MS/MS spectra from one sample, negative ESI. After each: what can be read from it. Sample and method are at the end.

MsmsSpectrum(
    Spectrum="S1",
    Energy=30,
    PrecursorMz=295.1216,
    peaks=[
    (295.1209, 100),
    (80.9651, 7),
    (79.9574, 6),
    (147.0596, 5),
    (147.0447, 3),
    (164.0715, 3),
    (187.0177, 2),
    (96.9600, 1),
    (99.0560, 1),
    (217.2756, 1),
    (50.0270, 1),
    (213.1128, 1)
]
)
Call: The ion is C12H23O6S-. A better scan would help confirm this. Retention 210 s.
Annotated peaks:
  m/z 80.9651 HO3S-
  m/z 96.9600 HO4S- (loss of C12H22O2)
  m/z 147.0447 C9H7O2- (loss of C3H16O4S)
  m/z 213.1128 C11H17O4- (loss of CH6O2S)
  m/z 295.1209 precursor

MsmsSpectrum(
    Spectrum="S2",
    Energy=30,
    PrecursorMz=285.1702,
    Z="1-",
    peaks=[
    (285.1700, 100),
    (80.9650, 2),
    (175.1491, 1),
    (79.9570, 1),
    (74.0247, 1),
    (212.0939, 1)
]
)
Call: The ion is C15H25O5-. A better scan would help confirm this. Retention 210 s.

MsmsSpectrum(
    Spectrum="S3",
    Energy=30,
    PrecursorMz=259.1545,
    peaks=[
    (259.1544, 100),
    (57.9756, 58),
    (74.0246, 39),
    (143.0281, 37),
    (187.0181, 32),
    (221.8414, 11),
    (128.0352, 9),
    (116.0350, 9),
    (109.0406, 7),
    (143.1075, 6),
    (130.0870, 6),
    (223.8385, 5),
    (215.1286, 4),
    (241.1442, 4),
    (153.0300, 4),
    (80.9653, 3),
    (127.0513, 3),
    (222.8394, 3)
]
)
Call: Tentative composition C13H23O5-. Some main peaks are unassigned, so the spectrum may be mixed. The spectrum may be mixed. Retention 210 s.

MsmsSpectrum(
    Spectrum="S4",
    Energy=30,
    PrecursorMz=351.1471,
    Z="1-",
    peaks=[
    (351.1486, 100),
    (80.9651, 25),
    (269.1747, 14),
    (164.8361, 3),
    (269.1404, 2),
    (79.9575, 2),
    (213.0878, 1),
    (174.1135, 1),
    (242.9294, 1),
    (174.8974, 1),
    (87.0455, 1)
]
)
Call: Tentative composition C15H25O9-. What was isolated is the M+2 isotope of that ion. Retention 211 s.

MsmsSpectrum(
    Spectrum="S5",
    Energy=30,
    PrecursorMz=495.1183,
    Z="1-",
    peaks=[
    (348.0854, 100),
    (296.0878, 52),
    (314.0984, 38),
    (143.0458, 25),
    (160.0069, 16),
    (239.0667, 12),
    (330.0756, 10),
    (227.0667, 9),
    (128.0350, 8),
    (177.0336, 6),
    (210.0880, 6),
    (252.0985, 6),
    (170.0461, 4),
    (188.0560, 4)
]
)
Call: Candidate ion formulas, none certain: C20H23N4O9S- (97% of fragment height). Top candidate: [M-H]- of C20H24N4O9S. Under C20H23N4O9S-: fragment formulas: 330.0756 C12H16N3O6S-, 314.0984 C12H16N3O7-, 296.0878 C12H14N3O6-, 252.0985 C11H14N3O4-, 239.0667 C10H11N2O5-, 227.0667 C9H11N2O5-, 210.0880 C9H12N3O3-, 188.0560 C7H10NO5-, 170.0461 C7H8NO4-, 160.0069 C5H6NO3S-, 143.0458 C5H7N2O3-, 128.0350 C5H6NO3-. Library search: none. Retention 211 s.

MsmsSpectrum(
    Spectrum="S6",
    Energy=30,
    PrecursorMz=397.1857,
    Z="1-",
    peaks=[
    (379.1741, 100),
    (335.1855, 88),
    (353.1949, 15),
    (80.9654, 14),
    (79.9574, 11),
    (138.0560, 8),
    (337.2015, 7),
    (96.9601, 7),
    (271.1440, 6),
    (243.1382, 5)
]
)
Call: Precursor loses H2O to 379.1741, CO2 to 353.1949. No confident formula. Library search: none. Retention 211 s.

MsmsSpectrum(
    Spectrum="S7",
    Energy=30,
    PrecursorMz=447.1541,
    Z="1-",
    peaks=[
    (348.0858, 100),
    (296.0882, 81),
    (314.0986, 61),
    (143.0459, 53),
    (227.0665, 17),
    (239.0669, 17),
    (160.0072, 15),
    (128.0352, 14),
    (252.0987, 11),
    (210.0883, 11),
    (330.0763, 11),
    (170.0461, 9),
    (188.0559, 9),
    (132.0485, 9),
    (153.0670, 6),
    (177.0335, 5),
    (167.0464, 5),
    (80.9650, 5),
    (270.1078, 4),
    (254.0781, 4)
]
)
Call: Tentative composition C17H27N4O8S-. Retention 212 s.
Annotated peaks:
  m/z 80.9650 HO3S-
  m/z 128.0352 C5H6NO3-
  m/z 132.0485 C5H10NOS-
  m/z 143.0459 C5H7N2O3-
  m/z 153.0670 C7H9N2O2-
  m/z 160.0072 C5H6NO3S-
  m/z 167.0464 C7H7N2O3-
  m/z 170.0461 C7H8NO4-
  m/z 188.0559 C7H10NO5-
  m/z 210.0883 C9H12N3O3-
  m/z 227.0665 C9H11N2O5-
  m/z 239.0669 C10H11N2O5-
  m/z 252.0987 C11H14N3O4- (loss of C6H13NO4S)
  m/z 254.0781 C10H12N3O5- (loss of C7H15NO3S)
  m/z 296.0882 C12H14N3O6- (loss of C5H13NO2S)
  m/z 314.0986 C12H16N3O7- (loss of C5H11NOS)
  m/z 330.0763 C12H16N3O6S- (loss of C5H11NO2)
  m/z 348.0858 C12H18N3O7S- (loss of C5H9NO)

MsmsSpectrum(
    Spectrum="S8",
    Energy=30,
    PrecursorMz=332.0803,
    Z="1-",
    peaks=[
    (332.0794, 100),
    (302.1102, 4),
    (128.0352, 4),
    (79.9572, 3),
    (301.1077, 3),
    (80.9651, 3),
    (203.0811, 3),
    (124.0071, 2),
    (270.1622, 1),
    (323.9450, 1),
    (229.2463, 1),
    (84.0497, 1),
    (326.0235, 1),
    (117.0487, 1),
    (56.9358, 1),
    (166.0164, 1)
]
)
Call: The ion is C13H18NO7S-. A better scan would help confirm this. Retention 212 s.

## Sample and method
Species: Mus musculus
Instrument: Thermo Orbitrap Exploris 120
Sample metadata: dose: 12 mg/kg; extract: 80% methanol-water; material: ileal contents; time: 8 weeks; strain: C57BL/6J; treatment: sodium fluoride (gavage)
Study: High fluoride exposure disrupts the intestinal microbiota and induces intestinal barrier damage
